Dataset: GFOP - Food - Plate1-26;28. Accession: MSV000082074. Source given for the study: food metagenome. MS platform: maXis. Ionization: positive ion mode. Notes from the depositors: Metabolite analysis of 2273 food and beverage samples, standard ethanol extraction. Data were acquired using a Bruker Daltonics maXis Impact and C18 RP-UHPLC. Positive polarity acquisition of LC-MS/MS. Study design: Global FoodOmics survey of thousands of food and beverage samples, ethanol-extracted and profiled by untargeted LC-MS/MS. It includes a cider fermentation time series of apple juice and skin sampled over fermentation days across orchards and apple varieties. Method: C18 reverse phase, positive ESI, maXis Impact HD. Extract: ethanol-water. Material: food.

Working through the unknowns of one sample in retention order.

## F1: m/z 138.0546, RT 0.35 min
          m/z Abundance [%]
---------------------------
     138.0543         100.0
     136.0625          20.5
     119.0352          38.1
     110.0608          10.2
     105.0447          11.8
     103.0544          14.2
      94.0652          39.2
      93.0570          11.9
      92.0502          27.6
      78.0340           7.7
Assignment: Composition C7H8NO2+; not identified further. This scan alone may not settle the call.

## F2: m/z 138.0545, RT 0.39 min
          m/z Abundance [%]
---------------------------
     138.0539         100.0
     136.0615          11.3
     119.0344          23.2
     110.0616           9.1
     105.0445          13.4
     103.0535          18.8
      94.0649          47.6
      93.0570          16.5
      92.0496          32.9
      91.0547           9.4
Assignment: Composition C7H8NO2+; not identified further. This scan alone may not settle the call.
Fragment ions: 138.0539 = C7H8NO2+ (precursor) | 94.0649 = C6H8N+ | 93.0570 = C6H7N+• | 92.0496 = C6H6N+

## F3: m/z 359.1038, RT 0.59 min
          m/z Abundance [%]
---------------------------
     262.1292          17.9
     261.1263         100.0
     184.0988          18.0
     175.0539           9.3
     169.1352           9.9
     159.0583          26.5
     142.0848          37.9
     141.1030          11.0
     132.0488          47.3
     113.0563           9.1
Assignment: Mass differences fit H3PO4 to 261.1263. Formula: undetermined. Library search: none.

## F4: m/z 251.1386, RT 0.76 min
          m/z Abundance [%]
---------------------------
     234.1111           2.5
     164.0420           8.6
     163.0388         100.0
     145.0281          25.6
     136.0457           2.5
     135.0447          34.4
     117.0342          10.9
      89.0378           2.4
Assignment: Tentatively Caffeoyl putrescin, NCCCCNC(=O)C=Cc1ccc(O)c(O)c1 (C13H18N2O3, [M+H]+). This scan alone may not settle the call.
Structure candidates for C13H18N2O3 [M+H]+, most likely first: Caffeoyl putrescin, NCCCCNC(=O)C=Cc1ccc(O)c(O)c1 54% | 4,4-diamino-1-(3,4-dihydroxyphenyl)hept-1-en-3-one, CCCC(N)(N)C(=O)C=Cc1ccc(O)c(O)c1 3% | 6,6-diamino-1-(3,4-dihydroxyphenyl)-4-methylhex-1-en-3-one, CC(CC(N)N)C(=O)C=Cc1ccc(O)c(O)c1 3% | other 40%
Fragment ions: 163.0388 = C9H7O3+ | 135.0447 = C8H7O2+ | 117.0342 = C8H5O+

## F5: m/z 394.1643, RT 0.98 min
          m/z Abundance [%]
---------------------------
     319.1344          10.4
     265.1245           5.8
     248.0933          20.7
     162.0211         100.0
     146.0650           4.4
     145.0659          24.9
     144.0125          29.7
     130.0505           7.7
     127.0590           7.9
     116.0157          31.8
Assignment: [M+H]+ of C15H27N3O7S; a weak lead is CCCC(O)CSCC(NC(=O)CCC(N)C(=O)O)C(=O)NCC(=O)O or something close to it. Class: Carboxylic acids and derivatives.
Structure candidates for C15H27N3O7S [M+H]+, most likely first: NC(CCC(=O)NC(CSCCCCCO)C(=O)NCC(=O)O)C(=O)O 9% | CC(C)(CCO)SCC(NC(=O)CCC(N)C(=O)O)C(=O)NCC(=O)O 9% | CCCC(O)CSCC(NC(=O)CCC(N)C(=O)O)C(=O)NCC(=O)O 5% | other 77%
Fragment ions: 248.0933 = C10H18NO4S+ | 162.0211 = C5H8NO3S+ | 130.0505 = C5H8NO3+ | 116.0157 = C4H6NOS+

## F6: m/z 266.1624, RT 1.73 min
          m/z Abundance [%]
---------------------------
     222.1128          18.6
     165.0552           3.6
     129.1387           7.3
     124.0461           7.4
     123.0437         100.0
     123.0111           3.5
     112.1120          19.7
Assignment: By mass alone: 129.1387 C7H17N2+, 112.1120 C7H14N+. Formula: undetermined. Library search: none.

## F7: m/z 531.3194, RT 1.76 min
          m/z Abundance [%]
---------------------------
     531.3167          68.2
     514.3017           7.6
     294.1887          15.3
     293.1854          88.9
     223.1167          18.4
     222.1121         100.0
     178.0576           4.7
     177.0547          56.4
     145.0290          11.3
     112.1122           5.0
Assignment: [M+H]+ of C28H42N4O6, probably Kukoamine A, O=C(CCc1ccc(O)c(O)c1)NCCCNCCCCNCCCNC(=O)CCc1ccc(O)c(O)c1. Class: Phenols.
Structure candidates for C28H42N4O6 [M+H]+, most likely first: Kukoamine A, O=C(CCc1ccc(O)c(O)c1)NCCCNCCCCNCCCNC(=O)CCc1ccc(O)c(O)c1 81% | Kukoamine B, NCCCN(CCCCNCCCNC(=O)CCc1ccc(O)c(O)c1)C(=O)CCc1ccc(O)c(O)c1 14% | other 5%
Fragment ions: 531.3167 = C28H43N4O6+ (precursor) | 293.1854 = C16H25N2O3+ from *CCCCNCCCNC(=O)CCc1ccc(O)c(O)c1 | 222.1121 = C12H16NO3+ from *CCCNC(=O)CCc1ccc(O)c(O)c1 | 177.0547 = C10H9O3+ | 145.0290 = C9H5O2+ | 112.1122 = C7H14N+

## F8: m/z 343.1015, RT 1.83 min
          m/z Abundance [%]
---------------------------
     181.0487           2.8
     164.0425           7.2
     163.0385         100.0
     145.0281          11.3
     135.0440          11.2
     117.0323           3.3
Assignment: [M+H]+ of C15H18O9; a weak lead is Caffeic acid hexoside, O=C(C=Cc1ccc(O)c(O)c1)OC1OC(CO)C(O)C(O)C1O or something close to it. Class: Cinnamic acids and derivatives.
Structure candidates for C15H18O9 [M+H]+, most likely first: Caffeic acid hexoside, O=C(C=Cc1ccc(O)c(O)c1)OC1OC(CO)C(O)C(O)C1O 51% | Caffeic acid 3-glucoside, O=C(O)C=Cc1ccc(O)c(OC2OC(CO)C(O)C(O)C2O)c1 4% | other 45%
Fragment ions: 163.0385 = C9H7O3+ | 145.0281 = C9H5O2+ | 135.0440 = C8H7O2+

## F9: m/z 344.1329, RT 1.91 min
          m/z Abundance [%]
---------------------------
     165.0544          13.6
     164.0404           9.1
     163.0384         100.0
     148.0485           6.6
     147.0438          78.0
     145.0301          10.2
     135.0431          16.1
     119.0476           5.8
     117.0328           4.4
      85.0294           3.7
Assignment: Likely formula C15H18O8 ([M+NH4]+, ion C15H22NO8+).
Fragment ions: 165.0544 = C9H9O3+ | 163.0384 = C9H7O3+ | 147.0438 = C9H7O2+ | 135.0431 = C8H7O2+ | 117.0328 = C8H5O+

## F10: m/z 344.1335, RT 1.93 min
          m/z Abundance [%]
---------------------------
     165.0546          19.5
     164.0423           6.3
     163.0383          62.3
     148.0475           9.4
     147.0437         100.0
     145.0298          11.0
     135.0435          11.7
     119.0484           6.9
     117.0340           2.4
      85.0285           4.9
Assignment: [M+NH4]+ of C15H18O8; a weak lead is Coumaroyl Hexoside, O=C(C=Cc1ccc(O)cc1)OC1OC(CO)C(O)C(O)C1O or something close to it. Class: Cinnamic acids and derivatives.
Structure candidates for C15H18O8 [M+NH4]+, most likely first: Coumaroyl Hexoside, O=C(C=Cc1ccc(O)cc1)OC1OC(CO)C(O)C(O)C1O 55% | O=C(C=Cc1ccccc1O)OC1OC(CO)C(O)C(O)C1O 5% | O=C(C=Cc1ccc(O)cc1)OCC1OC(O)C(O)C(O)C1O 4% | O=C(O)C=Cc1ccc(OC2OC(CO)C(O)C(O)C2O)cc1 4% | other 32%
Fragment ions: 165.0546 = C9H9O3+ | 163.0383 = C9H7O3+ | 147.0437 = C9H7O2+ | 135.0435 = C8H7O2+ | 119.0484 = C8H7O+ | 85.0285 = C4H5O2+

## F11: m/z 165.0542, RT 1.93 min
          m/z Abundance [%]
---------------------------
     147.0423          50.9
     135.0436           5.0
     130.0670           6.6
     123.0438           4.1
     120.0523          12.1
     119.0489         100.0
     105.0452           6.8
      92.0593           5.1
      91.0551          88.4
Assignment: Best ion formula, uncertain: C9H9O3+. Another ion of the same compound would help confirm this.

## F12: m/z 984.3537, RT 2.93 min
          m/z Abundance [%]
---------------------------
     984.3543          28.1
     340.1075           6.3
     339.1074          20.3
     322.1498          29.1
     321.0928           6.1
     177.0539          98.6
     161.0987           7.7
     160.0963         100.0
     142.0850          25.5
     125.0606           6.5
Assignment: Best ion formula, uncertain: C41H62NO26+.
Fragment ions: 984.3543 = C41H62NO26+ (precursor) | 339.1074 = C16H19O8+ | 322.1498 = C13H24NO8+ | 177.0539 = C10H9O3+ | 160.0963 = C7H14NO3+ | 142.0850 = C7H12NO2+

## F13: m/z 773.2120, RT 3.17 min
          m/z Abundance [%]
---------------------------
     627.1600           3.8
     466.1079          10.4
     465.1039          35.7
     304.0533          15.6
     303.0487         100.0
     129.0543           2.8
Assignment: [M+H]+ of C33H40O21; a weak lead is CC1OC(OCC2OC(Oc3cc(O)c4c(=O)c(OC5OC(CO)C(O)C(O)C5O)c(-c5ccc(O)c(O)c5)oc4c3)C(O)C(O)C2O)C(O)C(O)C1O or something close to it. Class: Flavonoids.
Fragment ions: 465.1039 = C21H21O12+ | 303.0487 = C15H11O7+

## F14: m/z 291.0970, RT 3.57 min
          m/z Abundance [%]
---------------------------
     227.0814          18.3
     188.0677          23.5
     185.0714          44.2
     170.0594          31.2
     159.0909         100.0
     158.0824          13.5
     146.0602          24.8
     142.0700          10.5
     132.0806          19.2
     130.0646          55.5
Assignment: Tentatively Malonyltryptophan, O=C(O)CC(=O)NC(Cc1c[nH]c2ccccc12)C(=O)O (C14H14N2O5, [M+H]+). Class: Carboxylic acids and derivatives.
Structure candidates for C14H14N2O5 [M+H]+, most likely first: Malonyltryptophan, O=C(O)CC(=O)NC(Cc1c[nH]c2ccccc12)C(=O)O 66% | other 34%
Fragment ions: 227.0814 = C13H11N2O2+ | 185.0714 = C11H9N2O+ | 170.0594 = C11H8NO+ | 159.0909 = C10H11N2+ | 146.0602 = C9H8NO+ | 132.0806 = C9H10N+ | 130.0646 = C9H8N+

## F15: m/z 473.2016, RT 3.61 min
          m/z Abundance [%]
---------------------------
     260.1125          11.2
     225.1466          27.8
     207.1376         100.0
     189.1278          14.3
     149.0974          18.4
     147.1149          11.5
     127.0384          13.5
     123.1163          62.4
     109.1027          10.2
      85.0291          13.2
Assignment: Best ion formula, uncertain: C22H33O11+. This scan alone may not settle the call.
Fragment ions: 207.1376 = C13H19O2+ | 189.1278 = C13H17O+ | 127.0384 = C6H7O3+ | 123.1163 = C9H15+ | 85.0291 = C4H5O2+

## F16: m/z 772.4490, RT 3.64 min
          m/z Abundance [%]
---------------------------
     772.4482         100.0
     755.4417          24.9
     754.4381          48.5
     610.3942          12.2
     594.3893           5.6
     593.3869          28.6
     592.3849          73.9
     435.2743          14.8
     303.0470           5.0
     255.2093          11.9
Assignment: Likely formula C39H65NO14 ([M+H]+, ion C39H66NO14+). Class: Steroids and steroid derivatives.
Fragment ions: 772.4482 = C39H66NO14+ (precursor) | 755.4417 = C39H65NO13+• | 754.4381 = C39H64NO13+ | 610.3942 = C33H56NO9+ | 592.3849 = C33H54NO8+ | 435.2743 = C25H39O6+ | 255.2093 = C19H27+

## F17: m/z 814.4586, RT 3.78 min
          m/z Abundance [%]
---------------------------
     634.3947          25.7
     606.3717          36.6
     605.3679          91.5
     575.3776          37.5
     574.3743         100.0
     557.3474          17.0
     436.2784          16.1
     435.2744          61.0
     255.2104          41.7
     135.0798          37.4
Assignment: Mass differences fit C6H12O6 to 634.3947. Formula: undetermined. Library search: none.

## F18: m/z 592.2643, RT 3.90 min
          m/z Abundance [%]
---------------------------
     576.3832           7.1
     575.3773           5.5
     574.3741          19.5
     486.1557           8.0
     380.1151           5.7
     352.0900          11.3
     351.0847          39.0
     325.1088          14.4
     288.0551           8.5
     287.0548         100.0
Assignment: Likely formula C32H37N3O8 ([M+H]+, ion C32H38N3O8+). This scan alone may not settle the call.
Fragment ions: 351.0847 = C20H15O6+ | 325.1088 = C22H15NO2+• | 287.0548 = C15H11O6+

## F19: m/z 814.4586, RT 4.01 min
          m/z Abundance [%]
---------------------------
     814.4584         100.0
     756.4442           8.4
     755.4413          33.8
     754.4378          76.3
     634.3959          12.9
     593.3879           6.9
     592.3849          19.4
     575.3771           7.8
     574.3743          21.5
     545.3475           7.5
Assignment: Mass differences fit C2H4O2 to 754.4378, C6H12O6 to 634.3959. Formula: undetermined. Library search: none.

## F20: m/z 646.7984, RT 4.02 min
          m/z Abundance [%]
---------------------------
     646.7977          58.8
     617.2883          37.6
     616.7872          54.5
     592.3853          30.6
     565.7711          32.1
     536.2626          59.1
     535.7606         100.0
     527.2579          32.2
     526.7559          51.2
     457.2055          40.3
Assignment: Mass differences fit CH2O to 616.7872. Formula: undetermined. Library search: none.

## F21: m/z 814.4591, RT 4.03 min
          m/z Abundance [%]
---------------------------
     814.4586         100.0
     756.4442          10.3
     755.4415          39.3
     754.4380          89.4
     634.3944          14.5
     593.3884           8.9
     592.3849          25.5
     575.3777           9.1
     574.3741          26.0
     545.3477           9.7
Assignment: Mass differences fit C2H4O2 to 754.4380, C6H12O6 to 634.3944. Formula: undetermined. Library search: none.

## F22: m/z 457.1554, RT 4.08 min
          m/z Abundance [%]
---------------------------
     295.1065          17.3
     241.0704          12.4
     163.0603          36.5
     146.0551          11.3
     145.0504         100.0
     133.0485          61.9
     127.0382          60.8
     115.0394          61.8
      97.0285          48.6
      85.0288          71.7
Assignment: Composition C17H29O14+; not identified further. Class: Organooxygen compounds.
Fragment ions: 241.0704 = C11H13O6+ | 163.0603 = C6H11O5+ | 133.0485 = C5H9O4+ | 127.0382 = C6H7O3+ | 115.0394 = C5H7O3+ | 97.0285 = C5H5O2+ | 85.0288 = C4H5O2+

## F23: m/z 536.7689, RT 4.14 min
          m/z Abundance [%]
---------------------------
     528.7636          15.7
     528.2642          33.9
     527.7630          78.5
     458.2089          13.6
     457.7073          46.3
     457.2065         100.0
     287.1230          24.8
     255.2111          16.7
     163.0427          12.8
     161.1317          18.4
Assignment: By mass alone: 161.1317 C12H17+. Formula: undetermined. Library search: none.

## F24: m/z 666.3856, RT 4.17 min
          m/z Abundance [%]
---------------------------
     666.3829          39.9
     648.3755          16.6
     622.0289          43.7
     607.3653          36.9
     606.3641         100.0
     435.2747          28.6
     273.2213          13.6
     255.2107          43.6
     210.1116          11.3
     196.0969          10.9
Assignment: Best ion formula, uncertain: C35H56NO11+.
Structure candidates for C35H55NO11 [M+H]+, most likely first: CC(=O)OC1CC(C(=O)O)CNC12OC1CC3C4CCC5CC(OC6OC(CO)C(O)C(O)C6O)CCC5(C)C4CCC3(C)C1C2C (in silico) 11% | other 89%
Fragment ions: 666.3829 = C35H56NO11+ (precursor) | 648.3755 = C35H54NO10+ | 606.3641 = C33H52NO9+ | 435.2747 = C25H39O6+ | 273.2213 = C19H29O+ | 255.2107 = C19H27+ | 210.1116 = C11H16NO3+ | 196.0969 = C10H14NO3+

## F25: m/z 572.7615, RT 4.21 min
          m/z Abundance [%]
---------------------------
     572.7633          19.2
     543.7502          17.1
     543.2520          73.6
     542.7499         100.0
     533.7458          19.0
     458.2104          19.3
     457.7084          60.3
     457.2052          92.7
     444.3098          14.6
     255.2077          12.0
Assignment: Mass differences fit CH2O to 542.7499. Formula: undetermined. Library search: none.

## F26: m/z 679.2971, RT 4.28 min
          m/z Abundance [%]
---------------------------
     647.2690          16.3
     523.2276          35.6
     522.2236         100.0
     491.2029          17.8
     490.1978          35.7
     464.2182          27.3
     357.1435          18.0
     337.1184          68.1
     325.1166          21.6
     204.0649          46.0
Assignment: Tentatively Hv-NCC-1, COC(=O)C1C(=O)c2c([nH]c(Cc3[nH]c(C=O)c(C)c3CCO)c2C)C1c1[nH]c(CC2NC(=O)C(C(O)CO)=C2C)c(C)c1CCC(=O)O (C35H42N4O10, [M+H]+). Class: Tetrapyrroles and derivatives.
Structure candidates for C35H42N4O10 [M+H]+, most likely first: Hv-NCC-1, COC(=O)C1C(=O)c2c([nH]c(Cc3[nH]c(C=O)c(C)c3CCO)c2C)C1c1[nH]c(CC2NC(=O)C(C(O)CO)=C2C)c(C)c1CCC(=O)O 65% | other 35%
Fragment ions: 647.2690 = C34H39N4O9+ | 357.1435 = C19H21N2O5+ | 337.1184 = C19H17N2O4+ | 325.1166 = C18H17N2O4+ | 204.0649 = C11H10NO3+

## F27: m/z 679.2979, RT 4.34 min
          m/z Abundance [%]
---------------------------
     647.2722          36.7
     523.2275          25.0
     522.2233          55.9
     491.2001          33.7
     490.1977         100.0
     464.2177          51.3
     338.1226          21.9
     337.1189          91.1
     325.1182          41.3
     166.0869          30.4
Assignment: Tentatively Hv-NCC-1, COC(=O)C1C(=O)c2c([nH]c(Cc3[nH]c(C=O)c(C)c3CCO)c2C)C1c1[nH]c(CC2NC(=O)C(C(O)CO)=C2C)c(C)c1CCC(=O)O (C35H42N4O10, [M+H]+). Class: Tetrapyrroles and derivatives.
Structure candidates for C35H42N4O10 [M+H]+, most likely first: Hv-NCC-1, COC(=O)C1C(=O)c2c([nH]c(Cc3[nH]c(C=O)c(C)c3CCO)c2C)C1c1[nH]c(CC2NC(=O)C(C(O)CO)=C2C)c(C)c1CCC(=O)O 69% | other 31%
Fragment ions: 647.2722 = C34H39N4O9+ | 522.2233 = C28H32N3O7+ | 464.2177 = C26H30N3O5+ | 337.1189 = C19H17N2O4+ | 325.1182 = C18H17N2O4+

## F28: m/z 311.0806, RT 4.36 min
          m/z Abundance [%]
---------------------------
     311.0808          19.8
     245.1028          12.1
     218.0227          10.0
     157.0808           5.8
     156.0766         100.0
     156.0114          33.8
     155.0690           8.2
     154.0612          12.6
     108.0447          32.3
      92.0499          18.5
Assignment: [M+H]+ of C12H14N4O4S, probably Sulfadimethoxine, COc1cc(NS(=O)(=O)c2ccc(N)cc2)nc(OC)n1. Class: Benzene and substituted derivatives.
Structure candidates for C12H14N4O4S [M+H]+, most likely first: Sulfadimethoxine, COc1cc(NS(=O)(=O)c2ccc(N)cc2)nc(OC)n1 78% | sulphamoprine, COc1cc(OC)nc(NS(=O)(=O)c2ccc(N)cc2)n1 9% | Sulfadoxine, COc1ncnc(NS(=O)(=O)c2ccc(N)cc2)c1OC 5% | other 8%
Fragment ions: 311.0808 = C12H15N4O4S+ (precursor) | 245.1028 = C12H13N4O2+ | 218.0227 = C6H8N3O4S+ from *S(=O)(=O)Nc1cc(OC)nc(OC)n1 | 156.0766 = C6H10N3O2+ from *Nc1cc(OC)nc(OC)n1 | 156.0114 = C6H6NO2S+ from *S(=O)(=O)c1ccc(N)cc1 | 155.0690 = C8H11O3+ | 154.0612 = C6H8N3O2+ from *Nc1cc(OC)nc(OC)n1 | 108.0447 = C6H6NO+ | 92.0499 = C6H6N+ from *c1ccc(N)cc1

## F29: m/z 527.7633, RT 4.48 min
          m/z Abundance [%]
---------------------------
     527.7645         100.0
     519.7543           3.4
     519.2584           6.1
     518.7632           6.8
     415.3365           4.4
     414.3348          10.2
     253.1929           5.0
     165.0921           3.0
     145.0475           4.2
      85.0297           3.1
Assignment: Formula: undetermined. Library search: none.

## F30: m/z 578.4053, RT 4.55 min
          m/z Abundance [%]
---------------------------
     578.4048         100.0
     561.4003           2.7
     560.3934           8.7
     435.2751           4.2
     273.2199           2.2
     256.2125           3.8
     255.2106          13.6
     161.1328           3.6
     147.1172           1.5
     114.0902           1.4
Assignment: Likely CC1CCC2(NC1)OC1CC3C4CCC5CC(OC6OC(CO)C(O)C(O)C6O)CCC5(C)C4CCC3(C)C1C2C or a close isomer (C33H55NO7, [M+H]+). Class: Steroids and steroid derivatives.
Structure candidates for C33H55NO7 [M+H]+, most likely first: CC1CCC2(NC1)OC1CC3C4CCC5CC(OC6OC(CO)C(O)C(O)C6O)CCC5(C)C4CCC3(C)C1C2C 71% | other 29%
Fragment ions: 578.4048 = C33H56NO7+ (precursor) | 561.4003 = C33H55NO6+• | 560.3934 = C33H54NO6+ | 435.2751 = C25H39O6+ | 273.2199 = C19H29O+ | 255.2106 = C19H27+ | 161.1328 = C12H17+ | 147.1172 = C11H15+ | 114.0902 = C6H12NO+

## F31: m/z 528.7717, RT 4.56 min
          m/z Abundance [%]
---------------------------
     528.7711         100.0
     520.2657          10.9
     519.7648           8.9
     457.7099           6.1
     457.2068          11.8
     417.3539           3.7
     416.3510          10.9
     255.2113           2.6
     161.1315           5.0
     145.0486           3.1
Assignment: By mass alone: 161.1315 C12H17+. Formula: undetermined. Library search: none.

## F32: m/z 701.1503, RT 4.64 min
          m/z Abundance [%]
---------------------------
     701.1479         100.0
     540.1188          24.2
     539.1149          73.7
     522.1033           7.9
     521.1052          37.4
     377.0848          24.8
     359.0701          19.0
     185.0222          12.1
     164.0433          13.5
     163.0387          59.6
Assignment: Tentatively 3,4,5-tricaffeoylquinic acid, O=C(C=Cc1ccc(O)c(O)c1)OC1CC(O)(C(=O)O)CC(OC(=O)C=Cc2ccc(O)c(O)c2)C1OC(=O)C=Cc1ccc(O)c(O)c1 (C34H30O15, [M+Na]+). Class: Organooxygen compounds.
Structure candidates for C34H30O15 [M+Na]+, most likely first: 3,4,5-tricaffeoylquinic acid, O=C(C=Cc1ccc(O)c(O)c1)OC1CC(O)(C(=O)O)CC(OC(=O)C=Cc2ccc(O)c(O)c2)C1OC(=O)C=Cc1ccc(O)c(O)c1 52% | 1,3,5-Tricaffeoylquinic acid, O=C(C=Cc1ccc(O)c(O)c1)OC1CC(OC(=O)C=Cc2ccc(O)c(O)c2)(C(=O)O)CC(OC(=O)C=Cc2ccc(O)c(O)c2)C1O 11% | O=C(C=Cc1ccc(O)c(O)c1)OC1CC(OC(=O)C=Cc2ccc(O)c(O)c2)(C(=O)O)CC(O)C1OC(=O)C=Cc1ccc(O)c(O)c1 5% | O=C(C=Cc1ccc(O)c(O)c1)OC1CCC(O)(C(=O)O)C(OC(=O)C=Cc2ccc(O)c(O)c2)C1OC(=O)C=Cc1ccc(O)c(O)c1 5% | other 27%
Fragment ions: 701.1479 = C34H30NaO15+ (precursor) | 163.0387 = C9H7O3+

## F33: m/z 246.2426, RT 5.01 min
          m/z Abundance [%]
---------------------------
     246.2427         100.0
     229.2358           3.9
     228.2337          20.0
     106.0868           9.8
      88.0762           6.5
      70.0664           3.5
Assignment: Composition C14H32NO2+; not identified further. This scan alone may not settle the call.

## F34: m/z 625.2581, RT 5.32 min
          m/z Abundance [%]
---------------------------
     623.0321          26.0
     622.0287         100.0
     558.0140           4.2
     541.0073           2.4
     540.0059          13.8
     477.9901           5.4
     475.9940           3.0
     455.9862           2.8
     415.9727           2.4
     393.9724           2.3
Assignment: Best ion formula, uncertain: C36H37N2O8+. Some main peaks are unassigned, so the spectrum may be mixed.
